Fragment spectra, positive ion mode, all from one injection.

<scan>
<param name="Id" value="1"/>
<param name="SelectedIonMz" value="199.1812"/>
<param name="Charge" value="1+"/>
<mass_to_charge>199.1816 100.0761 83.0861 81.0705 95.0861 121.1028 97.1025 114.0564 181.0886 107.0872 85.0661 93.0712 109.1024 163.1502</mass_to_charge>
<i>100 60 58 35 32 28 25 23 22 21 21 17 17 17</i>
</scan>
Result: Best ion formula, uncertain: C11H23N2O+. The call may need more than this one scan. It comes off at 29 s.

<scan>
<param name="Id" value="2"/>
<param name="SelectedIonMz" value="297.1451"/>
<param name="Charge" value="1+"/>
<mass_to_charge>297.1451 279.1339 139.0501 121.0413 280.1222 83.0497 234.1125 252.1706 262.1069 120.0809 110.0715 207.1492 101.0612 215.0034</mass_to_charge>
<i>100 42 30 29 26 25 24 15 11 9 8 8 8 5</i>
<ion>"C14H21N2O5+ precursor" "C14H19N2O4+ (loss of H2O)" "C6H7N2O2+ (loss of C8H14O3)" "" "" "C5H7O+" "C13H16NO3+ (loss of CH5NO2)" "" "C14H16NO4+ (loss of H2O + NH3)" "C8H10N+ (loss of C6H11NO5)" "" "C12H19N2O+ (loss of C2H2O4)" "" ""</ion>
</scan>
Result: Best ion formula, uncertain: C14H21N2O5+. The call may need more than this one scan. (p = 0.71). It comes off at 45 s.

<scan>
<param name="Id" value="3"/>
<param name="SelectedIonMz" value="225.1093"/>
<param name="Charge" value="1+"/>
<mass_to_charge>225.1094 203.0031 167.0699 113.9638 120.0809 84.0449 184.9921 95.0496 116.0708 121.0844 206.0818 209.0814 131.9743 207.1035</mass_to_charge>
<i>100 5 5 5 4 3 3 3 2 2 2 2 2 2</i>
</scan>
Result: Small ions: 120.0809 C8H10N+, 116.0708 C5H10NO2+. Commonly read as 120.0809 (phenylalanine immonium), though other structures fit. Formula: undetermined. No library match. It comes off at 46 s.

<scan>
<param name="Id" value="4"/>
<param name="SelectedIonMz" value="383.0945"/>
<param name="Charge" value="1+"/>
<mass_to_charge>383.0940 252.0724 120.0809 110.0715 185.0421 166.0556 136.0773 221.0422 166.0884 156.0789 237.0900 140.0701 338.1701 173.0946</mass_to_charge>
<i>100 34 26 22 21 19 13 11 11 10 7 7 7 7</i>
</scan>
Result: Neutral losses: C6H10O5 to 221.0422. Small ions: 120.0809 C8H10N+. Commonly read as 120.0809 (phenylalanine immonium), though other structures fit. Formula: undetermined. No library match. It comes off at 41 s.

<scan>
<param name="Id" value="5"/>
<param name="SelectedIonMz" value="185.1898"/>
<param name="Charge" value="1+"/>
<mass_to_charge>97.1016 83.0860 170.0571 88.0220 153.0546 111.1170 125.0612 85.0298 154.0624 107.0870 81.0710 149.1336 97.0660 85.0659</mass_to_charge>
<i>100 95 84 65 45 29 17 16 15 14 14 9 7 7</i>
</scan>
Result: Likely formula C12H24O ([M+H]+, ion C12H25O+). Some main peaks are unassigned, so the spectrum may be mixed. It comes off at 27 s.

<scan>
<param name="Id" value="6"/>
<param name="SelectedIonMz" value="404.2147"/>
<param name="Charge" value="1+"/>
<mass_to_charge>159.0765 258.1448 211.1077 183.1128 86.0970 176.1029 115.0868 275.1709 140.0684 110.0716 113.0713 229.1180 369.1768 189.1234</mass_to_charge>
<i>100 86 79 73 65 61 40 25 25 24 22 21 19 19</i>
<ion>"C6H11N2O3+" "C11H20N3O4+ (loss of C5H10N2O3)" "C10H15N2O3+ (loss of C6H15N3O4)" "C9H15N2O2+" "C5H12N+" "C6H14N3O3+" "C5H11N2O+" "C11H23N4O4+ (loss of C5H7NO3)" "C5H8N4O+•" "C5H8N3+" "C5H9N2O+" "C10H17N2O4+ (loss of C6H13N3O3)" "C16H25N4O6+ (loss of H2O + NH3)" "C8H17N2O3+"</ion>
</scan>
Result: [M+H]+ of C16H29N5O7; a weak lead is CC(C)C(NC(=O)C(N)CCC(=O)O)C(=O)NC(CCCNC(N)=O)C(=O)O or something close to it. (p = 0.64). It comes off at 37 s.
Candidates for C16H29N5O7 [M+H]+, with the chance of each: 64% CC(C)C(NC(=O)C(N)CCC(=O)O)C(=O)NC(CCCNC(N)=O)C(=O)O; 36% none of these

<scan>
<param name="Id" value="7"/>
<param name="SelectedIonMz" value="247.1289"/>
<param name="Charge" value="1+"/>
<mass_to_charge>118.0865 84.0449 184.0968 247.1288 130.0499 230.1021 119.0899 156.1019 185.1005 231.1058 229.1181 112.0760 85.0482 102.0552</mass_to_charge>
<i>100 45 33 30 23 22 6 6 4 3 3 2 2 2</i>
<ion>"C5H12NO2+ from *NC(C(=O)O)C(C)C" "C4H6NO+ (loss of C6H13NO4)" "C9H14NO3+ (loss of CH5NO2)" "C10H19N2O5+ precursor" "C5H8NO3+ from *C(=O)CCC(N)C(=O)O" "C10H16NO5+ (loss of NH3)" "" "C8H14NO2+ (loss of C2H5NO3)" "" "" "" "" "" ""</ion>
</scan>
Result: Likely gamma-glutamylvaline, CC(C)C(NC(=O)CCC(N)C(=O)O)C(=O)O (C10H18N2O5, [M+H]+). (p = 0.72). It comes off at 32 s.
Candidates for C10H18N2O5 [M+H]+, with the chance of each: 72% gamma-glutamylvaline, CC(C)C(NC(=O)CCC(N)C(=O)O)C(=O)O; 8% 2-amino-5-[[(1S)-1-carboxybutyl]amino]-5-oxopentanoic acid, CCCC(NC(=O)CCC(N)C(=O)O)C(=O)O; 20% none of these

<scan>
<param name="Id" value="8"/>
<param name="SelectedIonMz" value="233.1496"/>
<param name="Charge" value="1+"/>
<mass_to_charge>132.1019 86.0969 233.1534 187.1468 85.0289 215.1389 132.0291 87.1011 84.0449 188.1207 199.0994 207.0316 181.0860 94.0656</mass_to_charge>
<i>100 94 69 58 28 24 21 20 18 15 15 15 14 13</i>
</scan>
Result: Neutral losses: H2O to 215.1389. Small ions: 132.1019 C6H14NO2+, 86.0969 C5H12N+, 85.0289 C4H5O2+, 84.0449 C4H6NO+. Commonly read as 86.0969 (leucine or isoleucine immonium), 84.0449 (glutamate or glutamine fragment), though other structures fit. Formula: undetermined. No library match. It comes off at 43 s.

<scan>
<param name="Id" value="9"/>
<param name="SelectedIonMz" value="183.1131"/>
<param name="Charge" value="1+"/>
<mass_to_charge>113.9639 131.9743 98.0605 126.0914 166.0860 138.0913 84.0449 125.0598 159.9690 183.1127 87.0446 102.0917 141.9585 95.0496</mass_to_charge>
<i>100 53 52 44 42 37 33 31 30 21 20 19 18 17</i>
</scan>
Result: Neutral losses: NH3 to 166.0860, CH3NO to 138.0913. Small ions: 138.0913 C8H12NO+, 126.0914 C7H12NO+, 125.0598 C7H9O2+, 102.0917 C5H12NO+, 98.0605 C5H8NO+, 95.0496 C6H7O+, 87.0446 C4H7O2+, 84.0449 C4H6NO+. Commonly read as 84.0449 (glutamate or glutamine fragment), though other structures fit. Formula: undetermined. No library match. It comes off at 46 s.

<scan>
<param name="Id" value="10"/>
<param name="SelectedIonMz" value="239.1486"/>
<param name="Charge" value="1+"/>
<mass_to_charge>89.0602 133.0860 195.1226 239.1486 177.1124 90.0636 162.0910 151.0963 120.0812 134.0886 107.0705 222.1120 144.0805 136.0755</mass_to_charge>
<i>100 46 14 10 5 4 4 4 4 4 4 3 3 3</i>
<ion>"C4H9O2+ from *CCOCCO" "C6H13O3+ from *CCOCCOCCO" "C8H19O5+ (loss of C2H4O)" "C10H23O6+ precursor" "C8H17O4+ from *CCOCCOCCOCCO" "" "" "C6H15O4+ from *OCCOCCOCCO" "" "" "" "" "" ""</ion>
</scan>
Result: Likely pentaethylene glycol, OCCOCCOCCOCCOCCO (C10H22O6, [M+H]+). (p = 0.77). It comes off at 46 s.
Candidates for C10H22O6 [M+H]+, with the chance of each: 77% pentaethylene glycol, OCCOCCOCCOCCOCCO; 23% none of these

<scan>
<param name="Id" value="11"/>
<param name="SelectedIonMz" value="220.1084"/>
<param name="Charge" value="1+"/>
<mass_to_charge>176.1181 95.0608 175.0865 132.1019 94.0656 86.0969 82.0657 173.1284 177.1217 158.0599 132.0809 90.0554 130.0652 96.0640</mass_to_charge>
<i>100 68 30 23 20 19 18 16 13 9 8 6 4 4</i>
<ion>"C10H14N3+ (loss of CO2)" "C5H7N2+ (loss of C6H7NO2)" "C10H11N2O+ (loss of CH3NO)" "" "C6H8N+ (loss of C5H6N2O2)" "" "C5H8N+ (loss of C6H6N2O2)" "" "" "C10H8NO+ (loss of CH6N2O)" "C9H10N+ (loss of C2H4N2O2)" "C3H8NO2+ (loss of C8H6N2)" "C9H8N+ (loss of C2H6N2O2)" ""</ion>
</scan>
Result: Likely formula C11H13N3O2 ([M+H]+, ion C11H14N3O2+). (p = 0.78). It comes off at 36 s.

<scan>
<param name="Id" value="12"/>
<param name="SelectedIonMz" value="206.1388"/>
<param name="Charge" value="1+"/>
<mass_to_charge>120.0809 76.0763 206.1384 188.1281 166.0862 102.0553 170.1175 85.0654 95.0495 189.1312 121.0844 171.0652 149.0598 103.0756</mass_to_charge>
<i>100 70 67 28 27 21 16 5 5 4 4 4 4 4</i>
<ion>"C8H10N+ (loss of CH10O4)" "C3H10NO+ (loss of C6H10O3)" "C9H20NO4+ precursor" "C9H18NO3+ (loss of H2O)" "" "C4H8NO2+ from *C(=O)NCCCO" "C9H16NO2+ (loss of 2 H2O)" "C5H9O+ (loss of C4H11NO3)" "C6H7O+ (loss of C3H13NO3)" "" "" "" "" ""</ion>
</scan>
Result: Likely Dexpanthenol, CC(C)(CO)C(O)C(=O)NCCCO (C9H19NO4, [M+H]+). (p = 0.73). It comes off at 38 s.
Candidates for C9H19NO4 [M+H]+, with the chance of each: 73% Dexpanthenol, CC(C)(CO)C(O)C(=O)NCCCO; 27% none of these

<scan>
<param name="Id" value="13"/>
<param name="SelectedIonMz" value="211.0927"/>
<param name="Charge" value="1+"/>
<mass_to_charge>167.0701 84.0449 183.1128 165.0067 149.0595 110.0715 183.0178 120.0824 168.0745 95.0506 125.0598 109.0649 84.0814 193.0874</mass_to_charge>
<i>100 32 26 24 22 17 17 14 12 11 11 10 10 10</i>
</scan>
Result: Formula: undetermined. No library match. It comes off at 44 s.

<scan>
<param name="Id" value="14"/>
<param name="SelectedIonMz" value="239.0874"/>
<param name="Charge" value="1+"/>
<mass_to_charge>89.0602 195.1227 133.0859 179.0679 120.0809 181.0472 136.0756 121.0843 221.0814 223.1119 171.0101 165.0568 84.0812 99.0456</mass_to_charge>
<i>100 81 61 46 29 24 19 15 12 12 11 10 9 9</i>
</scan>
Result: Small ions: 133.0859 C6H13O3+. Commonly read as 133.0859 (polyethylene glycol unit), though other structures fit. Formula: undetermined. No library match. It comes off at 42 s.

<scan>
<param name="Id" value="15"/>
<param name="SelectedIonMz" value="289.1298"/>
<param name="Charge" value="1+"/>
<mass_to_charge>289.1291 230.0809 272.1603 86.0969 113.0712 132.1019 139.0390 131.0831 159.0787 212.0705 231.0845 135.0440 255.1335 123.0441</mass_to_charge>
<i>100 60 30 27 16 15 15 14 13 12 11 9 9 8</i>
<ion>"C14H17N4O3+ precursor" "C13H12NO3+ (loss of CH5N3)" "" "C5H12N+" "C5H9N2O+ (loss of C9H8N2O2)" "" "C7H7O3+ (loss of C7H10N4)" "" "C9H9N3+•" "C13H10NO2+ (loss of CH7N3O)" "" "C8H7O2+ (loss of C6H10N4O)" "" "C7H7O2+ (loss of C7H10N4O)"</ion>
</scan>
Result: Likely formula C14H16N4O3 ([M+H]+, ion C14H17N4O3+). This scan alone may not settle the call. (p = 0.71). It comes off at 44 s.

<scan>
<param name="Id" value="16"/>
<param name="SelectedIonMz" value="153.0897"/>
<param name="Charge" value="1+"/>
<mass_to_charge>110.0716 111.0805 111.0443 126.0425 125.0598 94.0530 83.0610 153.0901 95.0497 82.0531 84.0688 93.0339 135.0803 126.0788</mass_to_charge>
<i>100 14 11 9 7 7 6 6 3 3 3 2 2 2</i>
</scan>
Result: Likely formula C9H12O2 ([M+H]+, ion C9H13O2+). It comes off at 19 s.

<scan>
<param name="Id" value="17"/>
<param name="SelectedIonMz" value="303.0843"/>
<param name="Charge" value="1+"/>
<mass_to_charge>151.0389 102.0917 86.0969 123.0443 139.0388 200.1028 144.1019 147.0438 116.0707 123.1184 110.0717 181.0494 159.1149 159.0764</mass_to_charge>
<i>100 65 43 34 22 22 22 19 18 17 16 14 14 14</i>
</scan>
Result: Small ions: 159.0764 C6H11N2O3+, 144.1019 C7H14NO2+, 123.0443 C7H7O2+, 116.0707 C5H10NO2+, 102.0917 C5H12NO+, 86.0969 C5H12N+. Commonly read as 86.0969 (leucine or isoleucine immonium), though other structures fit. Formula: undetermined. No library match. It comes off at 43 s.

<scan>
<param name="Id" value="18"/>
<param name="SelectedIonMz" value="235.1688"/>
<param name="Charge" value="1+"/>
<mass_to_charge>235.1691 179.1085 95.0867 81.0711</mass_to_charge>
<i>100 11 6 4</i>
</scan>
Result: Best ion formula, uncertain: C15H23O2+. It comes off at 23 s.

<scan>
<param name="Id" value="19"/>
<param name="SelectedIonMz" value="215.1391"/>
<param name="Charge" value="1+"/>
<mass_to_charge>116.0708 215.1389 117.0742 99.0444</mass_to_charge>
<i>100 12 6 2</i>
<ion>"C5H10NO2+ (loss of C5H9NO)" "C10H19N2O3+ precursor" "" ""</ion>
</scan>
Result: Likely formula C10H18N2O3 ([M+H]+, ion C10H19N2O3+). (p = 0.80). It comes off at 35 s.

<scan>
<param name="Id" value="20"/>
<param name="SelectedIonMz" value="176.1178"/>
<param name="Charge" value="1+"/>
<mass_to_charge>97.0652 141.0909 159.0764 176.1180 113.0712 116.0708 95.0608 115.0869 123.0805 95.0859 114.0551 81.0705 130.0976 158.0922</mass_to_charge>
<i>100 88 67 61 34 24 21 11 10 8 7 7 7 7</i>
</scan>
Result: Best ion formula, uncertain: C10H14N3+. The call may need more than this one scan. Some main peaks are unassigned, so the spectrum may be mixed. It comes off at 39 s.

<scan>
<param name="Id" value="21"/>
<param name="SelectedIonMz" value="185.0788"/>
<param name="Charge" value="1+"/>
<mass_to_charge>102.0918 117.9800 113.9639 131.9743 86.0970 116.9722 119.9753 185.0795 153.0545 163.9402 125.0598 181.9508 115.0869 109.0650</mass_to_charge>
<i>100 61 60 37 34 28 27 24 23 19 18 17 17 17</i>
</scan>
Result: Small ions: 115.0869 C5H11N2O+. Formula: undetermined. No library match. It comes off at 32 s.

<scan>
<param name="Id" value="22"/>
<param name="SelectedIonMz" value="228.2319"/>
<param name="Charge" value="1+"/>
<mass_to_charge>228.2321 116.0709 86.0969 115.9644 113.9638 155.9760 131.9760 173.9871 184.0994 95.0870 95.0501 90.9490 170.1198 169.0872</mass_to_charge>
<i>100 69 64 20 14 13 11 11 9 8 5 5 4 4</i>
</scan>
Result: Reads as inorganic or metal-containing ion. This scan alone may not settle the call. (p = 0.78). It comes off at 30 s.

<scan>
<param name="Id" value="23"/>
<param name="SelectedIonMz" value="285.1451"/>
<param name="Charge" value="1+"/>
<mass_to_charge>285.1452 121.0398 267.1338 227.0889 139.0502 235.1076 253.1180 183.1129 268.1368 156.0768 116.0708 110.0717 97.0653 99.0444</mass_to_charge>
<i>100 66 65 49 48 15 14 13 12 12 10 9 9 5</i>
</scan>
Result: Neutral losses: H2O to 267.1338, CH4O to 253.1180. Small ions: 139.0502 C6H7N2O2+, 116.0708 C5H10NO2+, 99.0444 C5H7O2+, 97.0653 C6H9O+. Formula: undetermined. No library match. It comes off at 33 s.

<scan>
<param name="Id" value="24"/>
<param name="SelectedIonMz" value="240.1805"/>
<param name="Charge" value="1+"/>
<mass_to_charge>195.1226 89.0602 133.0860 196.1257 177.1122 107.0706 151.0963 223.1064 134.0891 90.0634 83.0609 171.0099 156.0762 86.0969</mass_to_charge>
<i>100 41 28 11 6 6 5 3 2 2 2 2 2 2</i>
<ion>"C8H19O5+ (loss of C2H7N)" "C4H9O2+ (loss of C6H17NO3)" "" "" "C8H17O4+ (loss of C2H9NO)" "C4H11O3+ from *OCCOCCO" "C6H15O4+ from *OCCOCCOCCO" "" "" "" "" "" "" ""</ion>
</scan>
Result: Likely 3,6,9,12-Tetraoxatetradecan-1-ol, CCOCCOCCOCCOCCO (C10H22O5, [M+NH4]+). Class: Organooxygen compounds. (p = 0.72). It comes off at 39 s.
Candidates for C10H22O5 [M+NH4]+, with the chance of each: 72% 3,6,9,12-Tetraoxatetradecan-1-ol, CCOCCOCCOCCOCCO; 28% none of these

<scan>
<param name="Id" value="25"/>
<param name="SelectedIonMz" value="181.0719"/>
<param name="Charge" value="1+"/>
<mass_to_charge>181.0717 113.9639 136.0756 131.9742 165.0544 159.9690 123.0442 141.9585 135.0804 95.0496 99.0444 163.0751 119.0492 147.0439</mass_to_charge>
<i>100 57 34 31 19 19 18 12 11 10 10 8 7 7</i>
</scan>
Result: Best ion formula, uncertain: C7H9N4O2+. It comes off at 41 s.

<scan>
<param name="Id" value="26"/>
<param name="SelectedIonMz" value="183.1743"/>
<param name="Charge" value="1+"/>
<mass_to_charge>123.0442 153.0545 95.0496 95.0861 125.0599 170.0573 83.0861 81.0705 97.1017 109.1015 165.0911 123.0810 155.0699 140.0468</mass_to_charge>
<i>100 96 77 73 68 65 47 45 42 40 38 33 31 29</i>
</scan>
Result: Likely formula C12H22O ([M+H]+, ion C12H23O+). Some main peaks are unassigned, so the spectrum may be mixed. It comes off at 17 s.

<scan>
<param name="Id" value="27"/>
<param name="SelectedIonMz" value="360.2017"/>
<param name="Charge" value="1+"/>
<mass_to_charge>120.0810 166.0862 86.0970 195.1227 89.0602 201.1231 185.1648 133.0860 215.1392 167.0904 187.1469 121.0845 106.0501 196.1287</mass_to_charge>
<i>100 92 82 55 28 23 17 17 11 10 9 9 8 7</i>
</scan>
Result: Small ions: 133.0860 C6H13O3+, 120.0810 C8H10N+, 106.0501 C3H8NO3+, 89.0602 C4H9O2+, 86.0970 C5H12N+. Commonly read as 133.0860 (polyethylene glycol unit), 120.0810 (phenylalanine immonium), 89.0602 (polyethylene glycol unit), though other structures fit. Formula: undetermined. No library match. It comes off at 36 s.

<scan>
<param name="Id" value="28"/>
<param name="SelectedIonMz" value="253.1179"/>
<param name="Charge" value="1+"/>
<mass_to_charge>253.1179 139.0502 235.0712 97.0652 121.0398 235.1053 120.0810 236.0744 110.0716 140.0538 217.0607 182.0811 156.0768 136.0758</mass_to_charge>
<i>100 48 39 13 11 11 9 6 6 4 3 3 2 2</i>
<ion>"C12H17N2O4+ precursor" "C6H7N2O2+ (loss of C6H10O2)" "" "C6H9O+ (loss of C6H8N2O3)" "C6H5N2O+ (loss of C6H12O3)" "" "C8H10N+ (loss of C4H7NO4)" "" "" "" "" "C9H12NO3+ (loss of C3H5NO)" "" "C8H10NO+ (loss of C4H7NO3)"</ion>
</scan>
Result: Likely formula C12H16N2O4 ([M+H]+, ion C12H17N2O4+). This scan alone may not settle the call. (p = 0.92). It comes off at 35 s.

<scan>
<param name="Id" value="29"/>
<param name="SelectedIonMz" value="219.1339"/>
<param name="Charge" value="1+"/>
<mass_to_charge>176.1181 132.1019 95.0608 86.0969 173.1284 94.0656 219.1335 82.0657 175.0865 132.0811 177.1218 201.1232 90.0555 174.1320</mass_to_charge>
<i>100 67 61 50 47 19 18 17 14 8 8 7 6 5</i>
<ion>"" "C6H14NO2+ (loss of C3H5NO2)" "C5H7N2+ (loss of C4H12O4)" "C5H12N+ (loss of C4H7NO4)" "C8H17N2O2+ (loss of CH2O2)" "C6H8N+ (loss of C3H11NO4)" "C9H19N2O4+ precursor" "C5H8N+ (loss of C4H11NO4)" "" "" "" "C9H17N2O3+ (loss of H2O)" "C3H8NO2+ (loss of C6H11NO2)" ""</ion>
</scan>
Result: The ion is C9H19N2O4+. (p = 1.00). It comes off at 33 s.

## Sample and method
Organism: Homo sapiens
Mass spectrometer: Q Exactive
Preparation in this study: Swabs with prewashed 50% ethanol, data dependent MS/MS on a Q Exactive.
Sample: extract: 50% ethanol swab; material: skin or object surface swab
Project: MS Group 4 Person 4.1 through 4.4
Accession: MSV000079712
